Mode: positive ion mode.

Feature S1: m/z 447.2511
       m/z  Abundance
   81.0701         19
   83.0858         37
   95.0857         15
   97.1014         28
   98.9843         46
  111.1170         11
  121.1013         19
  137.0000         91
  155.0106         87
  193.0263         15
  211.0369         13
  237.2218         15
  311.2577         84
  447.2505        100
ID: Best ion formula, uncertain: C22H40O7P+. Likely class: Glycerophospholipids. tR 10.3 min.
Peak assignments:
  81.0701 C6H9+
  83.0858 C6H11+
  95.0857 C7H11+
  97.1014 C7H13+
  98.9843 H4O4P+
  111.1170 C8H15+
  121.1013 C9H13+
  137.0000 C3H6O4P+
  155.0106 C3H8O5P+
  193.0263 C6H10O5P+
  211.0369 C6H12O6P+
  237.2218 C16H29O+
  311.2577 C19H35O3+
  447.2505 C22H40O7P+ precursor

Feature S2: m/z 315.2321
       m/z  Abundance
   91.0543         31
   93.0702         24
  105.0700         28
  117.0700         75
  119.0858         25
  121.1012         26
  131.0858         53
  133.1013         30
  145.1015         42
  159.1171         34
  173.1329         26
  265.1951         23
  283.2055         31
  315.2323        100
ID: Tentatively the lipid FA 20:5;O methyl ester (C21H32O3, [M+H-H2O]+). tR 10.6 min.
Peak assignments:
  91.0543 C7H7+
  93.0702 C7H9+
  105.0700 C8H9+
  117.0700 C9H9+
  119.0858 C9H11+
  121.1012 C9H13+
  131.0858 C10H11+
  133.1013 C10H13+
  145.1015 C11H13+
  159.1171 C12H15+
  173.1329 C13H17+
  265.1951 C20H25+ (loss of CH6O2)
  283.2055 C20H27O+ (loss of CH4O)
  315.2323 C21H31O2+ precursor

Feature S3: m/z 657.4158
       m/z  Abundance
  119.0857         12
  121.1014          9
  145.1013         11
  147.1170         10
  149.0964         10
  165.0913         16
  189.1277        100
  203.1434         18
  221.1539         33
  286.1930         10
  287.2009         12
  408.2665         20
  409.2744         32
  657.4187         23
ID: Best ion formula, uncertain: C42H57O6+. tR 9.6 min.
Peak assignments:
  119.0857 C9H11+
  121.1014 C9H13+
  145.1013 C11H13+
  147.1170 C11H15+
  149.0964 C10H13O+
  165.0913 C10H13O2+
  189.1277 C13H17O+
  203.1434 C14H19O+
  221.1539 C14H21O2+
  286.1930 C19H26O2+•
  287.2009 C19H27O2+
  408.2665 C27H36O3+•
  409.2744 C27H37O3+
  657.4187 C42H57O6+ precursor

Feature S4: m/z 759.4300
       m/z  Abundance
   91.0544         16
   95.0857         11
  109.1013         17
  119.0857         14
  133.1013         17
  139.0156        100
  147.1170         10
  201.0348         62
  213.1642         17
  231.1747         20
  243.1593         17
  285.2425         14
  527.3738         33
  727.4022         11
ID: Low-mass fragments fit 147.1170 C11H15+, 133.1013 C10H13+, 119.0857 C9H11+, 109.1013 C8H13+, 95.0857 C7H11+, 91.0544 C7H7+. Often a marker: 91.0544 (benzyl or tropylium); isomers are possible. tR 10.6 min.

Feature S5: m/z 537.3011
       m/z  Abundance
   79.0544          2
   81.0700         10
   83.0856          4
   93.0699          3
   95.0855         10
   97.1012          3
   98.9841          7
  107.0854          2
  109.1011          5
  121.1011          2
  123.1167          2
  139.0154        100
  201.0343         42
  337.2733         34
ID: Low-mass fragments fit 95.0855 C7H11+, 81.0700 C6H9+. Formula candidates: C26H50O7PS+ (score 0.08, explains 100%). tR 9.9 min.

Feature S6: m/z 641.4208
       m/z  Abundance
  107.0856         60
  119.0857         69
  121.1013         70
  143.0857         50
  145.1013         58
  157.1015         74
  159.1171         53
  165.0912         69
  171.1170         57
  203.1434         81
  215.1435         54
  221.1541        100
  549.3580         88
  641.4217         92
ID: The ion is C42H57O5+. Likely class: Prenol lipids. tR 10.5 min.
Peak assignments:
  107.0856 C8H11+
  119.0857 C9H11+
  121.1013 C9H13+
  143.0857 C11H11+
  145.1013 C11H13+
  157.1015 C12H13+
  159.1171 C12H15+
  165.0912 C10H13O2+
  171.1170 C13H15+
  203.1434 C14H19O+
  215.1435 C15H19O+
  221.1541 C14H21O2+
  549.3580 C35H49O5+ (loss of C7H8)
  641.4217 C42H57O5+ precursor
Structure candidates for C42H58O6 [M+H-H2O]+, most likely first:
  0.23 Fucoxanthin, CC(=O)OC1CC(C)(C)C(=C=CC(C)=CC=CC(C)=CC=CC=C(C)C=CC=C(C)C(=O)CC23OC2(C)CC(O)CC3(C)C)C(C)(O)C1
  0.77 something else

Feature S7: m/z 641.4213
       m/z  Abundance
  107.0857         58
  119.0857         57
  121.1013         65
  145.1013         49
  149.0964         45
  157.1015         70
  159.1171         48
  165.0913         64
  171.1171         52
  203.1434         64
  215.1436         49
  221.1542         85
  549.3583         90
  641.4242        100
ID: The ion is C42H57O5+. tR 10.6 min.
Peak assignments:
  107.0857 C8H11+
  119.0857 C9H11+
  121.1013 C9H13+
  145.1013 C11H13+
  149.0964 C10H13O+
  157.1015 C12H13+
  159.1171 C12H15+
  165.0913 C10H13O2+
  171.1171 C13H15+
  203.1434 C14H19O+
  215.1436 C15H19O+
  221.1542 C14H21O2+
  549.3583 C35H49O5+ (loss of C7H8)
  641.4242 C42H57O5+ precursor
Structure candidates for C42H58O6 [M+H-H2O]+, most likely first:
  0.23 Fucoxanthin, CC(=O)OC1CC(C)(C)C(=C=CC(C)=CC=CC(C)=CC=CC=C(C)C=CC=C(C)C(=O)CC23OC2(C)CC(O)CC3(C)C)C(C)(O)C1
  0.77 something else

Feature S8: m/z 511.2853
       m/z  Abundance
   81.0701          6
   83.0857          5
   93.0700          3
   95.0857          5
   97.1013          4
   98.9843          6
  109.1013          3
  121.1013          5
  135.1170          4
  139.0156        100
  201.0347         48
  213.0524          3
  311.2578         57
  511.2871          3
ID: Low-mass fragments fit 95.0857 C7H11+, 83.0857 C6H11+, 81.0701 C6H9+. tR 9.8 min.

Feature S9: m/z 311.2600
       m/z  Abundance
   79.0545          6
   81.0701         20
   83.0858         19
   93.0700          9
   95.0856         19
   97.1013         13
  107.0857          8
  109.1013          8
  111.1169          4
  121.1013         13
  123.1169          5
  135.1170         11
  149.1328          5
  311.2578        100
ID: Tentatively the lipid MG 16:1 (C19H36O4, [M+H-H2O]+). tR 10.0 min.
Peak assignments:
  79.0545 C6H7+
  81.0701 C6H9+
  83.0858 C6H11+
  93.0700 C7H9+
  95.0856 C7H11+
  97.1013 C7H13+
  107.0857 C8H11+
  109.1013 C8H13+
  111.1169 C8H15+
  121.1013 C9H13+
  123.1169 C9H15+
  135.1170 C10H15+
  149.1328 C11H17+
  311.2578 C19H35O3+ precursor

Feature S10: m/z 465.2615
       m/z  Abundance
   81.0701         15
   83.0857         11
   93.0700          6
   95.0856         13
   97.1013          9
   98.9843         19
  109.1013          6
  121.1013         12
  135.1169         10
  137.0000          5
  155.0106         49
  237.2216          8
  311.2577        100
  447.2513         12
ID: Best ion formula, uncertain: C22H42O8P+. tR 10.0 min.
Peak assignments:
  81.0701 C6H9+
  83.0857 C6H11+
  93.0700 C7H9+
  95.0856 C7H11+
  97.1013 C7H13+
  98.9843 H4O4P+
  109.1013 C8H13+
  121.1013 C9H13+
  135.1169 C10H15+
  137.0000 C3H6O4P+
  155.0106 C3H8O5P+
  237.2216 C16H29O+
  311.2577 C19H35O3+
  447.2513 C22H40O7P+ (loss of H2O)

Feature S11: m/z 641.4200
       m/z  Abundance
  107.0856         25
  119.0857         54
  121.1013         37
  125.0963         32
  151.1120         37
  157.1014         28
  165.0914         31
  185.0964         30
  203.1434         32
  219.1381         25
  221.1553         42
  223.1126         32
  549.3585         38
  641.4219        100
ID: The ion is C42H57O5+. tR 10.7 min.
Peak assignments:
  107.0856 C8H11+
  119.0857 C9H11+
  121.1013 C9H13+
  125.0963 C8H13O+
  151.1120 C10H15O+
  157.1014 C12H13+
  165.0914 C10H13O2+
  185.0964 C13H13O+
  203.1434 C14H19O+
  219.1381 C14H19O2+
  223.1126 C16H15O+
  549.3585 C35H49O5+ (loss of C7H8)
  641.4219 C42H57O5+ precursor
Structure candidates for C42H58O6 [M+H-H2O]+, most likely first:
  0.23 Fucoxanthin, CC(=O)OC1CC(C)(C)C(=C=CC(C)=CC=CC(C)=CC=CC=C(C)C=CC=C(C)C(=O)CC23OC2(C)CC(O)CC3(C)C)C(C)(O)C1
  0.77 something else

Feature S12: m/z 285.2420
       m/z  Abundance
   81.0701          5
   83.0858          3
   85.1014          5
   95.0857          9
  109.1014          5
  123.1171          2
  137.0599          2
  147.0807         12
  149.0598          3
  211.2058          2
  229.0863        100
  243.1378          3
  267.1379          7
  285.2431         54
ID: Best ion formula, uncertain: C17H33O3+. This scan alone may not settle the call. Much of the strong signal is not assigned to this ion. tR 9.8 min.

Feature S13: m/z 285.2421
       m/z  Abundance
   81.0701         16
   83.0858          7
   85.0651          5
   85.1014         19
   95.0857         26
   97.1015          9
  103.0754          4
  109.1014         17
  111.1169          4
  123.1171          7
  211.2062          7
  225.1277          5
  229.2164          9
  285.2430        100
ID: Tentatively the lipid MG 14:0 (C17H34O4, [M+H-H2O]+). tR 10.0 min.
Peak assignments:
  81.0701 C6H9+
  83.0858 C6H11+
  85.0651 C5H9O+
  85.1014 C6H13+
  95.0857 C7H11+
  97.1015 C7H13+
  103.0754 C5H11O2+
  109.1014 C8H13+
  111.1169 C8H15+
  123.1171 C9H15+
  211.2062 C14H27O+ (loss of C3H6O2)
  229.2164 C14H29O2+ (loss of C3H4O)
  285.2430 C17H33O3+ precursor

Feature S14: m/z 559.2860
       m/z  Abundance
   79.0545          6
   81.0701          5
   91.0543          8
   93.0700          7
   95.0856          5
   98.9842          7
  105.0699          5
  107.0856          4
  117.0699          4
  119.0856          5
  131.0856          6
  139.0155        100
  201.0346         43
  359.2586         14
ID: Best ion formula, uncertain: C28H48O7PS+. tR 9.7 min.
Peak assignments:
  79.0545 C6H7+
  81.0701 C6H9+
  91.0543 C7H7+
  93.0700 C7H9+
  95.0856 C7H11+
  98.9842 H4O4P+
  105.0699 C8H9+
  117.0699 C9H9+
  119.0856 C9H11+
  131.0856 C10H11+
  139.0155 C3H8O4P+
  359.2586 C23H35O3+

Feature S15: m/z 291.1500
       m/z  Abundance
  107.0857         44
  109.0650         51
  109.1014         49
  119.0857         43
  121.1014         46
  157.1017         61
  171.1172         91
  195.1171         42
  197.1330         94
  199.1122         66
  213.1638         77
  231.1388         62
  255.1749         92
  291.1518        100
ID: Low-mass fragments fit 171.1172 C13H15+, 157.1017 C12H13+, 121.1014 C9H13+, 119.0857 C9H11+, 109.1014 C8H13+, 109.0650 C7H9O+, 107.0857 C8H11+. tR 10.6 min.

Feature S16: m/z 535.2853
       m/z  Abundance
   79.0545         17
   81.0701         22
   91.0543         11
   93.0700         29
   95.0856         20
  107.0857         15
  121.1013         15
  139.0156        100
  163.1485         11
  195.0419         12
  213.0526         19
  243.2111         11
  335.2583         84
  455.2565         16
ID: Low-mass fragments fit 163.1485 C12H19+, 121.1013 C9H13+, 107.0857 C8H11+, 95.0856 C7H11+, 93.0700 C7H9+, 91.0543 C7H7+, 81.0701 C6H9+, 79.0545 C6H7+. Formula candidates: C26H48O7PS+ (score 0.10, explains 100%). tR 9.8 min.

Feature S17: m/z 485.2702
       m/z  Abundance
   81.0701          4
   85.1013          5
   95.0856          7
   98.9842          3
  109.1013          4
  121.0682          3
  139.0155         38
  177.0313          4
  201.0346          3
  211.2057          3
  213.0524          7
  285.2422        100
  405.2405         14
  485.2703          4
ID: Low-mass fragments fit 95.0856 C7H11+, 85.1013 C6H13+. tR 9.7 min.

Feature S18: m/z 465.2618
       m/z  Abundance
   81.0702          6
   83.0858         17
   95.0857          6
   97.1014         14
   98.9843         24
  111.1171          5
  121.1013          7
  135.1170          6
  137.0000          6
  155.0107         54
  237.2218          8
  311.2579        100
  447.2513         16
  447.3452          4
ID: Best ion formula, uncertain: C22H42O8P+. Likely class: Glycerophospholipids. tR 10.5 min.
Peak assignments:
  81.0702 C6H9+
  83.0858 C6H11+
  95.0857 C7H11+
  97.1014 C7H13+
  98.9843 H4O4P+
  111.1171 C8H15+
  121.1013 C9H13+
  135.1170 C10H15+
  137.0000 C3H6O4P+
  155.0107 C3H8O5P+
  237.2218 C16H29O+
  311.2579 C19H35O3+
  447.2513 C22H40O7P+ (loss of H2O)

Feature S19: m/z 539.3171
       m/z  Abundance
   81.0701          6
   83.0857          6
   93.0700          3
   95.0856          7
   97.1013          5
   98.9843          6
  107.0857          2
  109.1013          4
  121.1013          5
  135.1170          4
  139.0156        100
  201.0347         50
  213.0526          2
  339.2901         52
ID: Best ion formula, uncertain: C26H52O7PS+. tR 10.2 min.
Peak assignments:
  81.0701 C6H9+
  83.0857 C6H11+
  95.0856 C7H11+
  97.1013 C7H13+
  98.9843 H4O4P+
  121.1013 C9H13+
  139.0156 C3H8O4P+
  339.2901 C21H39O3+

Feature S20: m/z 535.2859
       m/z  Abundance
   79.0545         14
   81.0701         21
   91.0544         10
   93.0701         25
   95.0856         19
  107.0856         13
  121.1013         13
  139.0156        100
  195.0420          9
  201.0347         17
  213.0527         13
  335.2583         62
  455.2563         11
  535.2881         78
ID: Low-mass fragments fit 121.1013 C9H13+, 107.0856 C8H11+, 95.0856 C7H11+, 93.0701 C7H9+, 91.0544 C7H7+, 81.0701 C6H9+, 79.0545 C6H7+. Formula candidates: C26H48O7PS+ (score 0.11, explains 100%). tR 9.9 min.

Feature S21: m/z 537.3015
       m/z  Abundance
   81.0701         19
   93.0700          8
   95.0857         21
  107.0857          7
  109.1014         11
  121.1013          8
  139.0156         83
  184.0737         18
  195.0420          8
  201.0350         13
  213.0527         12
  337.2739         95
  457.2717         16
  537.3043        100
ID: Low-mass fragments fit 121.1013 C9H13+, 109.1014 C8H13+, 107.0857 C8H11+, 95.0857 C7H11+, 93.0700 C7H9+, 81.0701 C6H9+. Formula candidates: C26H50O7PS+ (score 0.10, explains 100%). tR 10.1 min.

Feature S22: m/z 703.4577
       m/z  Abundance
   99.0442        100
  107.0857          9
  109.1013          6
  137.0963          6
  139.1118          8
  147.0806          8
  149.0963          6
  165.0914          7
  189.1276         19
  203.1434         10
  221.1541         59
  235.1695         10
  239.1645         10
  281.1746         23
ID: Formula candidates: C44H63O7+ (score 0.75, explains 100%). If right, neutral C44H62O7, [M+H]+. If C44H63O7+: assigned ions: 281.1746 C16H25O4+, 239.1645 C14H23O3+, 235.1695 C15H23O2+, 221.1541 C14H21O2+, 203.1434 C14H19O+, 189.1276 C13H17O+, 165.0914 C10H13O2+, 149.0963 C10H13O+, 147.0806 C10H11O+, 139.1118 C9H15O+, 137.0963 C9H13O+, 109.1013 C8H13+, 107.0857 C8H11+, 99.0442 C5H7O2+. tR 10.1 min.

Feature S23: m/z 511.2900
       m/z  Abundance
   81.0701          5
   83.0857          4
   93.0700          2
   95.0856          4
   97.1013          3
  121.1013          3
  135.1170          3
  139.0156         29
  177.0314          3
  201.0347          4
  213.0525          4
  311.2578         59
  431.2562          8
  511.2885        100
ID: Best ion formula, uncertain: C26H40N4NaO5+. This spectrum alone may not be enough to confirm it. tR 9.9 min.
Peak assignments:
  81.0701 C6H9+
  83.0857 C6H11+
  95.0856 C7H11+
  97.1013 C7H13+
  121.1013 C9H13+
  135.1170 C10H15+
  177.0314 C11H6NaO+
  213.0525 C11H10NaO3+
  311.2578 C19H35O3+
  511.2885 C26H40N4NaO5+ precursor

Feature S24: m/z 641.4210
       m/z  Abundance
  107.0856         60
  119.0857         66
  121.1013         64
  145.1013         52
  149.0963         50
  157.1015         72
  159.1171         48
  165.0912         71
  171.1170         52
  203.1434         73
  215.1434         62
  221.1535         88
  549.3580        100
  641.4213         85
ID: The ion is C42H57O5+. Likely class: Prenol lipids. tR 10.3 min.
Peak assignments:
  107.0856 C8H11+
  119.0857 C9H11+
  121.1013 C9H13+
  145.1013 C11H13+
  149.0963 C10H13O+
  157.1015 C12H13+
  159.1171 C12H15+
  165.0912 C10H13O2+
  171.1170 C13H15+
  203.1434 C14H19O+
  215.1434 C15H19O+
  221.1535 C14H21O2+
  549.3580 C35H49O5+ (loss of C7H8)
  641.4213 C42H57O5+ precursor
Structure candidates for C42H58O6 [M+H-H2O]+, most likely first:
  0.23 Fucoxanthin, CC(=O)OC1CC(C)(C)C(=C=CC(C)=CC=CC(C)=CC=CC=C(C)C=CC=C(C)C(=O)CC23OC2(C)CC(O)CC3(C)C)C(C)(O)C1
  0.77 something else

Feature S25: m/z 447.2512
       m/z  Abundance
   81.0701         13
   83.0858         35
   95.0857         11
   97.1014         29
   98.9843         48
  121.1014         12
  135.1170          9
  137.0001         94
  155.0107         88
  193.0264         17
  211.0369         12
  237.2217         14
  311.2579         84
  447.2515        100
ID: Best ion formula, uncertain: C22H40O7P+. Likely class: Glycerophospholipids. tR 10.5 min.
Peak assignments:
  81.0701 C6H9+
  83.0858 C6H11+
  95.0857 C7H11+
  97.1014 C7H13+
  98.9843 H4O4P+
  121.1014 C9H13+
  135.1170 C10H15+
  137.0001 C3H6O4P+
  155.0107 C3H8O5P+
  193.0264 C6H10O5P+
  211.0369 C6H12O6P+
  237.2217 C16H29O+
  311.2579 C19H35O3+
  447.2515 C22H40O7P+ precursor

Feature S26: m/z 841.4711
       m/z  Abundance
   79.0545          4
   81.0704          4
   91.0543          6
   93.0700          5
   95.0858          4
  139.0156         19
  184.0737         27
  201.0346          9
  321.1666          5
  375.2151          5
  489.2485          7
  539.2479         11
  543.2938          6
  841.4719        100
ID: Low-mass fragments fit 95.0858 C7H11+, 93.0700 C7H9+, 91.0543 C7H7+, 81.0704 C6H9+, 79.0545 C6H7+. Often a marker: 91.0543 (benzyl or tropylium); isomers are possible. tR 10.5 min.

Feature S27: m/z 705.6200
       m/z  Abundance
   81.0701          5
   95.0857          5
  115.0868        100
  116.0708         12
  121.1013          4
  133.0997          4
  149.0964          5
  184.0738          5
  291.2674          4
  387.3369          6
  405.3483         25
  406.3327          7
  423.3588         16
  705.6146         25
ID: Low-mass fragments fit 116.0708 C5H10NO2+, 115.0868 C5H11N2O+, 95.0857 C7H11+. tR 10.5 min.

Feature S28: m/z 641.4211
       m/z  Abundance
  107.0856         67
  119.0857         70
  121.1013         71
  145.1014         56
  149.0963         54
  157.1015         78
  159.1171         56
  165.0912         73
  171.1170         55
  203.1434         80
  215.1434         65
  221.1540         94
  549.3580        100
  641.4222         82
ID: The ion is C42H57O5+. Likely class: Prenol lipids. tR 10.4 min.
Peak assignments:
  107.0856 C8H11+
  119.0857 C9H11+
  121.1013 C9H13+
  145.1014 C11H13+
  149.0963 C10H13O+
  157.1015 C12H13+
  159.1171 C12H15+
  165.0912 C10H13O2+
  171.1170 C13H15+
  203.1434 C14H19O+
  215.1434 C15H19O+
  221.1540 C14H21O2+
  549.3580 C35H49O5+ (loss of C7H8)
  641.4222 C42H57O5+ precursor
Structure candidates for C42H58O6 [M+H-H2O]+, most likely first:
  0.23 Fucoxanthin, CC(=O)OC1CC(C)(C)C(=C=CC(C)=CC=CC(C)=CC=CC=C(C)C=CC=C(C)C(=O)CC23OC2(C)CC(O)CC3(C)C)C(C)(O)C1
  0.77 something else

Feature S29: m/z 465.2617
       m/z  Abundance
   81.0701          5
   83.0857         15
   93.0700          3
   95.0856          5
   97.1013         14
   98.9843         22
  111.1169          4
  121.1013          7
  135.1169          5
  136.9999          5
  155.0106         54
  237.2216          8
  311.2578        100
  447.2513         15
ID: Best ion formula, uncertain: C22H42O8P+. Likely class: Glycerophospholipids. tR 10.3 min.
Peak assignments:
  81.0701 C6H9+
  83.0857 C6H11+
  95.0856 C7H11+
  97.1013 C7H13+
  98.9843 H4O4P+
  111.1169 C8H15+
  121.1013 C9H13+
  135.1169 C10H15+
  136.9999 C3H6O4P+
  155.0106 C3H8O5P+
  237.2216 C16H29O+
  311.2578 C19H35O3+
  447.2513 C22H40O7P+ (loss of H2O)

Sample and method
Source: Pseudo-nitzschia hasleana
MS platform: Q-Exactive
Material: culture dissolved organic matter
Extract: unfiltered
Dataset: Pseudonitzschia Metabolomes
Accession: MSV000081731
